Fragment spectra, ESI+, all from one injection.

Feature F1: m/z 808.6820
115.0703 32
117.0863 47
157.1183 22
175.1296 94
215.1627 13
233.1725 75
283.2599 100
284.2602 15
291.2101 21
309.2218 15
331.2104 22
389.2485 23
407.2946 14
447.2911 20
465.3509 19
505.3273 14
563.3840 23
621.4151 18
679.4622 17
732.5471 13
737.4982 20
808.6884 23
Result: Tentative composition C45H94NO10+. This scan alone may not settle the call. Some main peaks are unassigned, so the spectrum may be mixed. Observed at 9.9 min.

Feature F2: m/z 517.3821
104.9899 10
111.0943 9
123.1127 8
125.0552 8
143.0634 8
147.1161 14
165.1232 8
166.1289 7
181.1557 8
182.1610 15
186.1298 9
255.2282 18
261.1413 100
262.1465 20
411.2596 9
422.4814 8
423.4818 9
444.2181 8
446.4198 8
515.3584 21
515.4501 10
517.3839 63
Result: Tentative composition C30H54NaO5+. This scan alone may not settle the call. Some main peaks are unassigned, so the spectrum may be mixed. Observed at 9.9 min.

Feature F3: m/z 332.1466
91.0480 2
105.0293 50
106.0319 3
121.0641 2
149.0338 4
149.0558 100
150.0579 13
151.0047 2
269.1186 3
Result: Composition C18H22NO5+; not identified further. This scan alone may not settle the call. Some main peaks are unassigned, so the spectrum may be mixed. Observed at 9.9 min.

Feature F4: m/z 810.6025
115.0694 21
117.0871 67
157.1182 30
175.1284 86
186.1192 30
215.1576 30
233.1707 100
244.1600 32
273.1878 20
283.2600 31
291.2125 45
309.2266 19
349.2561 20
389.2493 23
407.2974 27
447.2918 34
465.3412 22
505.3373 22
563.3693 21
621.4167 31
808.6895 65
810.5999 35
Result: Tentative composition C46H85NO8P+. This scan alone may not settle the call. Observed at 9.9 min.

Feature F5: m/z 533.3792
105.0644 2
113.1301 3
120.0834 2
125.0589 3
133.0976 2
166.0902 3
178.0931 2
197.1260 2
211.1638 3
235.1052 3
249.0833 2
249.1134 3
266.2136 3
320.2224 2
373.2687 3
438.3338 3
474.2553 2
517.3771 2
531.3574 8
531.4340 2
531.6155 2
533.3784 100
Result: Tentative composition C30H54NaO6+. This ion alone may not settle the call. Observed at 9.9 min.

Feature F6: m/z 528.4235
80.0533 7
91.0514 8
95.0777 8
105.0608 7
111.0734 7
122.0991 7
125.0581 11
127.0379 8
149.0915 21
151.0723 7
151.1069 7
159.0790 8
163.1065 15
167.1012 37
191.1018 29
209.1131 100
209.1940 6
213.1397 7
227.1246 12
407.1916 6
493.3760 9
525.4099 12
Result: Tentative composition C30H58NO6+. Some main peaks are unassigned, so the spectrum may be mixed. Observed at 9.9 min.

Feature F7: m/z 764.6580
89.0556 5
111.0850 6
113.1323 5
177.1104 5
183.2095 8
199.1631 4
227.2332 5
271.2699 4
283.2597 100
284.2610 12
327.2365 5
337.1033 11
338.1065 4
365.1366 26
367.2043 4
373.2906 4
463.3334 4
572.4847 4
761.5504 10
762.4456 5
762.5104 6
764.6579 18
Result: Tentative composition C43H90NO9+. This scan alone may not settle the call. Some main peaks are unassigned, so the spectrum may be mixed. Observed at 10.0 min.

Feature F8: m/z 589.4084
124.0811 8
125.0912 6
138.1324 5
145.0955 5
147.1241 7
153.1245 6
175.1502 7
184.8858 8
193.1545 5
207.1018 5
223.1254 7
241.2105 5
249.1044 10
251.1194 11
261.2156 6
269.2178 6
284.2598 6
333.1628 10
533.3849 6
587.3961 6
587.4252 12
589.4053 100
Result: Tentative composition C35H57O7+. This scan alone may not settle the call. Observed at 10.0 min.

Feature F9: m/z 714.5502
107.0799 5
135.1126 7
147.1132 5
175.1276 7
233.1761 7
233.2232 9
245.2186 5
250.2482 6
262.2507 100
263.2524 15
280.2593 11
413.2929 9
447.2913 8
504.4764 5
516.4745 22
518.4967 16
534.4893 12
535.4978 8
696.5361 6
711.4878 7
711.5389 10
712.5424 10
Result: Composition C40H76NO9+; not identified further. This scan alone may not settle the call. Observed at 10.0 min.

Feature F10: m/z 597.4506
109.0597 7
119.0837 4
121.0742 4
133.0977 3
149.1266 6
205.1525 6
215.1420 4
219.1670 4
223.1314 4 C13H19O3+
233.2173 4
283.1436 3
327.2702 4
328.2675 3
343.1952 4
377.3306 4
405.3462 10
423.3632 100 C30H47O+
424.3628 30
425.3699 5
480.3593 3
594.5275 3
595.4392 5
Result: Tentative composition C38H61O5+. This scan alone may not settle the call. (p = 0.86). Observed at 10.0 min.
Possible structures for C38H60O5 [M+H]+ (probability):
  C=C(C)C1CCC2(C=O)CCC3(C)C(CCC4C5(C)CCC(OC(=O)CC(C)(C)CC(=O)OC)C(C)(C)C5CCC43C)C12 0.11
  something else 0.89

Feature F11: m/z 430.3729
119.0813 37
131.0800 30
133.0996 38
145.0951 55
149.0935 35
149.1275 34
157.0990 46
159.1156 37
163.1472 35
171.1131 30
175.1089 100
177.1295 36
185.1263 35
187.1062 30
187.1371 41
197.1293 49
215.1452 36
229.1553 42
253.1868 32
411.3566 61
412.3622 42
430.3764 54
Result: Precursor loses H2O to 412.3622. By mass alone: 163.1472 C12H19+, 159.1156 C12H15+, 149.1275 C6H17N2O2+, 119.0813 C4H11N2O2+. Observed at 10.0 min.

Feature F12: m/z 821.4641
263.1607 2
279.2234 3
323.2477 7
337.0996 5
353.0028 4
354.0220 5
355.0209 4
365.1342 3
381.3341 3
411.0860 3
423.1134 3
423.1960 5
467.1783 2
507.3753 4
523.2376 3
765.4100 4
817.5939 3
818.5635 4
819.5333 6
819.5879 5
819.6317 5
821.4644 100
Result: Tentative composition C42H70NaO14+. This scan alone may not settle the call. Observed at 10.1 min.

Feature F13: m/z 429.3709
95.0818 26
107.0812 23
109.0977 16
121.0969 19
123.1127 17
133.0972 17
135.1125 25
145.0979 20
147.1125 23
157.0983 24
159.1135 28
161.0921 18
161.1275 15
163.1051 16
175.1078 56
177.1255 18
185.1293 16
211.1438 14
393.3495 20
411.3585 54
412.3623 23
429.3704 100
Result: Composition C29H49O2+; not identified further. This scan alone may not settle the call. Some main peaks are unassigned, so the spectrum may be mixed. Observed at 10.1 min.

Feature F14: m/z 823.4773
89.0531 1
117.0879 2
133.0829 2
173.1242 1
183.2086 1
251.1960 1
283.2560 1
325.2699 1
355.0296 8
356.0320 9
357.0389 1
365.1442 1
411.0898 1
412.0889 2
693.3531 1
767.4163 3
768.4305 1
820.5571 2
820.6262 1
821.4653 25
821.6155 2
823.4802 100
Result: Tentative composition C42H72NaO14+. This scan alone may not settle the call. Observed at 10.1 min.

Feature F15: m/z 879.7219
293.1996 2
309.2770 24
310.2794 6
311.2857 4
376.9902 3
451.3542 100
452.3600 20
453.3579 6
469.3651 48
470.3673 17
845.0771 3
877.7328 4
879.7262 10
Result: Tentative composition C58H96NaO4+. (p = 0.88). Observed at 10.1 min.

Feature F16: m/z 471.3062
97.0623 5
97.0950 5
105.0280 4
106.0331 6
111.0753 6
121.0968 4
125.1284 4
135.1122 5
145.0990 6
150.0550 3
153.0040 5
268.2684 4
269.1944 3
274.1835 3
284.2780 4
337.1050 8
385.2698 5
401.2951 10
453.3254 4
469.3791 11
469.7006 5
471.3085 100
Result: Composition C27H44NaO5+; not identified further. This ion alone may not settle the call. Observed at 10.1 min.

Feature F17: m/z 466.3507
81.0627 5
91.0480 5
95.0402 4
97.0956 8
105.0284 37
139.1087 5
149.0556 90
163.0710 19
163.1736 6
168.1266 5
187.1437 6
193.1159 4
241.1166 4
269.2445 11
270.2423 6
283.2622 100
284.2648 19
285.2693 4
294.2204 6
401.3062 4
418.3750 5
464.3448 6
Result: Tentative composition C27H48NO5+. This scan alone may not settle the call. Some main peaks are unassigned, so the spectrum may be mixed. Observed at 10.1 min.

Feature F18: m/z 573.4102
119.0787 4
121.0966 5
145.1032 3
149.1264 3
207.1012 4
233.1145 4 C12H18NaO3+
261.1069 4
262.1122 5
312.2987 6
315.1487 5
317.1699 100 C17H26NaO4+
318.1720 16
319.1839 7
337.1037 17
365.1407 6
570.3776 4
570.7131 13
571.0544 6
571.3951 5
571.4485 9
571.7487 4
573.4094 29 C33H58NaO6+ (precursor)
Result: Tentative composition C33H58NaO6+. This scan alone may not settle the call. (p = 0.79). Observed at 10.2 min.

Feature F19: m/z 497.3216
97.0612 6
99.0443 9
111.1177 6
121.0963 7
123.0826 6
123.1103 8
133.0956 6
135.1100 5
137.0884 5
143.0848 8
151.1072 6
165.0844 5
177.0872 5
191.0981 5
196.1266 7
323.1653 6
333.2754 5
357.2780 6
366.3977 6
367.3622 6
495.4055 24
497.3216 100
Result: Composition C29H46NaO5+; not identified further. This ion alone may not settle the call. Observed at 10.2 min.

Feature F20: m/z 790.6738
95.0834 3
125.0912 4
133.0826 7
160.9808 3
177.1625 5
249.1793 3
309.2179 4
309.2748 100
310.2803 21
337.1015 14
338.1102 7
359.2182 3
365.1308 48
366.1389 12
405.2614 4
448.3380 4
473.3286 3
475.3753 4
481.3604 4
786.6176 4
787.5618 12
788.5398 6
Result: Tentative composition C45H92NO9+. This scan alone may not settle the call. Some main peaks are unassigned, so the spectrum may be mixed. Observed at 10.2 min.

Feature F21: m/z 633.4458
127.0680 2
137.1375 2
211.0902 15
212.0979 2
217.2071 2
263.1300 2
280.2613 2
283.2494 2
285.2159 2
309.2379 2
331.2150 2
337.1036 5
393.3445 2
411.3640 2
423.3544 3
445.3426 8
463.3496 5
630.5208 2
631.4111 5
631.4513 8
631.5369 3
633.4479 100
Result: Tentative composition C39H62NaO5+. This ion alone may not settle the call. Observed at 10.2 min.

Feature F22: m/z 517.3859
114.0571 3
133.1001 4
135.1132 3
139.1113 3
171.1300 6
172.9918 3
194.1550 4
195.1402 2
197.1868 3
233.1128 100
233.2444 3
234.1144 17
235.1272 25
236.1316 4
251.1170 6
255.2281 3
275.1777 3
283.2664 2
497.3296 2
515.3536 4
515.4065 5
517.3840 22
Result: Tentative composition C30H54NaO5+. This ion alone may not settle the call. Observed at 10.3 min.

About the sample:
Organism: Homo sapiens
Acquired on: maXis
Study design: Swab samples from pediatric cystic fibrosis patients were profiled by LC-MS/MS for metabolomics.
Clinical group: pediatric cystic fibrosis
Method: maXis LC-MS/MS
Dataset: Pediatric CF samples
Repository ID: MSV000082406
